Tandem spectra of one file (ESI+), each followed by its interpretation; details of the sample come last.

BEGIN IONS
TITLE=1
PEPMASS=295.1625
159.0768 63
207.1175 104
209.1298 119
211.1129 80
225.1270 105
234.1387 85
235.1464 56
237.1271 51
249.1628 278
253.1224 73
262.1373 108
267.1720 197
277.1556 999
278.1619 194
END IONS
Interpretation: Candidate ion formulas, none certain: C15H23N2O4+ (score 0.47, explains 59%). It comes off at 9.0 min.

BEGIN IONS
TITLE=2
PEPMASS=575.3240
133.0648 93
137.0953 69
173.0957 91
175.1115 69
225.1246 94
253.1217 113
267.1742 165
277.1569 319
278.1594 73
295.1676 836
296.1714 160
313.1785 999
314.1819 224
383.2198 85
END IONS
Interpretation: Ion formula probably C32H47O9+. (p = 0.78). It comes off at 9.0 min.
Annotated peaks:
133.0648 C9H9O+
137.0953 C9H13O+
173.0957 C12H13O+
175.1115 C12H15O+
225.1246 C16H17O+
253.1217 C17H17O2+
267.1742 C19H23O+
277.1569 C20H21O+
295.1676 C20H23O2+
313.1785 C20H25O3+
383.2198 C24H31O4+ (C8H16O5 lost)

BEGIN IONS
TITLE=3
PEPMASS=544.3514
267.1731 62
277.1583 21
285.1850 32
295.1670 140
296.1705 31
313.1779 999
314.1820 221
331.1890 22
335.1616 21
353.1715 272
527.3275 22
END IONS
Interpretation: Candidate ion formulas, none certain: C34H46N3O3+ (score 0.14, explains 96%). It comes off at 9.1 min.

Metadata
Source given for the study: eudicotyledons
Acquired on: Maxis II q-TOF
Preparation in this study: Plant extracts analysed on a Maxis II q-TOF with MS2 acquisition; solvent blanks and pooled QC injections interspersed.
Material: stem
Dataset: Various plant parts
